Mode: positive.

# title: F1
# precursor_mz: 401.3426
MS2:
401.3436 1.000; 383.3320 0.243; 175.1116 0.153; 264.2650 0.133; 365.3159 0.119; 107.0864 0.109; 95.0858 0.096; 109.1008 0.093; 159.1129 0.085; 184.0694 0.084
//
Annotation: Losses from the precursor: H2O to 383.3320. Fragments with one fitting formula: 159.1129 C7H15N2O2+, 109.1008 C8H13+, 95.0858 C7H11+. RT 9.4 min.

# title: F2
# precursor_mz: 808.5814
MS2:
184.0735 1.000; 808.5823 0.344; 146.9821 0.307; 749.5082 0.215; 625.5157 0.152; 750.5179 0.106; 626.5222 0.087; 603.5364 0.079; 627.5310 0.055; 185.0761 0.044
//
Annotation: A weak lead: PC 38:6, C46H80NO8P, [M+H]+. The selected precursor is its M+2 isotope peak. Confidence 0.56. RT 9.7 min.

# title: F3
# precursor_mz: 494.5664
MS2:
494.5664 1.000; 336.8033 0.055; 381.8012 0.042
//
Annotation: Tentative composition C34H72N+. A better scan would help confirm this. RT 10.7 min.

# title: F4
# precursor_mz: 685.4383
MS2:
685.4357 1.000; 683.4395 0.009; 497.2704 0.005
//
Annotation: The ion is C42H63NaO4P+. This ion alone may not settle the call. RT 11.7 min.

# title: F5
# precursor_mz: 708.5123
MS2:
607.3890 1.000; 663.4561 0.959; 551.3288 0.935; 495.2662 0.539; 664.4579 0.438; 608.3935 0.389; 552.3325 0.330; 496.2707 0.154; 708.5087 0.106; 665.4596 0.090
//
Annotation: Tentative formulas, best first: C44H71NO4P+, score 0.14. RT 11.8 min.

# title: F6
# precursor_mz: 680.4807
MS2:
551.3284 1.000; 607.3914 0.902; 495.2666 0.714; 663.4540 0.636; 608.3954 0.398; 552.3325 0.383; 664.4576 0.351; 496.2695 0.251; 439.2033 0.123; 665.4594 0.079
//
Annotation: Likely Tris(2,4-di-tert-butylphenyl)phosphate, CC(C)(C)c1ccc(OP(=O)(Oc2ccc(C(C)(C)C)cc2C(C)(C)C)Oc2ccc(C(C)(C)C)cc2C(C)(C)C)c(C(C)(C)C)c1 (C42H63O4P, [M+NH4]+). Class: Organic phosphoric acids and derivatives. Confidence 0.80. RT 11.8 min.
Annotated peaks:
  m/z 439.2033 C26H32O4P+
  m/z 495.2666 C30H40O4P+ loss of C12H27N
  m/z 551.3284 C34H48O4P+ loss of C8H19N
  m/z 607.3914 C38H56O4P+ loss of C4H11N
  m/z 663.4540 C42H64O4P+ loss of NH3
  m/z 664.4576 C42H65O4P+•
Candidates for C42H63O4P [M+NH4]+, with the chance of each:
  Tris(2,4-di-tert-butylphenyl)phosphate, CC(C)(C)c1ccc(OP(=O)(Oc2ccc(C(C)(C)C)cc2C(C)(C)C)Oc2ccc(C(C)(C)C)cc2C(C)(C)C)c(C(C)(C)C)c1, p=80%
  other, p=20%

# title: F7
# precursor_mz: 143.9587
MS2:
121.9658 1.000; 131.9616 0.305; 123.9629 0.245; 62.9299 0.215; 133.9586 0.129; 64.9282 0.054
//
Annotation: Reads as inorganic or metal-containing ion. Confidence 0.80. RT 11.8 min.

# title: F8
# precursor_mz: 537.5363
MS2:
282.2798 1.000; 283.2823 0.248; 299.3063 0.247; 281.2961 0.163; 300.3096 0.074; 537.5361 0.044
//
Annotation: Tentatively N-[2-(hexadecanoylamino)ethyl]hexadecanamide, CCCCCCCCCCCCCCCC(=O)NCCNC(=O)CCCCCCCCCCCCCCC or a related isomer (C34H68N2O2, [M+H]+). Class: Fatty Acyls. Confidence 0.68. RT 11.9 min.
Annotated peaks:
  m/z 281.2961 C18H37N2+
  m/z 282.2798 C18H36NO+
  m/z 299.3063 C18H39N2O+
  m/z 537.5361 precursor
Candidates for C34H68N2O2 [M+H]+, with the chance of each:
  N-[2-(hexadecanoylamino)ethyl]hexadecanamide, CCCCCCCCCCCCCCCC(=O)NCCNC(=O)CCCCCCCCCCCCCCC, p=68%
  other, p=32%

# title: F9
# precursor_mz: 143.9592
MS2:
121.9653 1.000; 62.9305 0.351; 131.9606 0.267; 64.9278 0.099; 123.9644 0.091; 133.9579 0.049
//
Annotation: Reads as inorganic or metal-containing ion. Confidence 0.80. RT 12.4 min.

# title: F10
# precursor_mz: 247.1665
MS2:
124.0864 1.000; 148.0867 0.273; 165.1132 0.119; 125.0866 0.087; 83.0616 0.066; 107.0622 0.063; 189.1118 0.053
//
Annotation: Tentative composition C12H19N6+. Confidence 0.74. RT 13.1 min.
Annotated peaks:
  m/z 124.0864 C6H10N3+ loss of C6H9N3
  m/z 148.0867 C8H10N3+ loss of C4H9N3
  m/z 165.1132 C8H13N4+ loss of C4H6N2

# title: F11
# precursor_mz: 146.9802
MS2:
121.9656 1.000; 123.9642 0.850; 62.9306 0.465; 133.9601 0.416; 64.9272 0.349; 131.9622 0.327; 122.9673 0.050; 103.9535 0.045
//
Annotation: Reads as inorganic or metal-containing ion. Confidence 0.80. RT 13.1 min.

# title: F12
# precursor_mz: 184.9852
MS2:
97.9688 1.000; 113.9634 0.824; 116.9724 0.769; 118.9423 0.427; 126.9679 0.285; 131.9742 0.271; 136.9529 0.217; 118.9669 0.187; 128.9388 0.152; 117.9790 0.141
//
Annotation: Reads as inorganic or metal-containing ion. Confidence 0.80. RT 13.2 min.

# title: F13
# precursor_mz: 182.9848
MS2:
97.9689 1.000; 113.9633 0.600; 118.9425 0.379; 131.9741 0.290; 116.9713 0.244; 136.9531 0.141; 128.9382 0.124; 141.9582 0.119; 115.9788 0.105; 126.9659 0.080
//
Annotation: Reads as inorganic or metal-containing ion. Confidence 0.80. RT 13.3 min.

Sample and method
Source given for the study: food metagenome
Instrument: maXis
Preparation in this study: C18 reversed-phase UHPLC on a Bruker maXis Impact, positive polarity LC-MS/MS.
Setting: food
Method: maXis Impact C18 RP-UHPLC positive mode
Material: ground dark turkey
Project: GFOP CMI workshop test data
Tags: CMI workshop
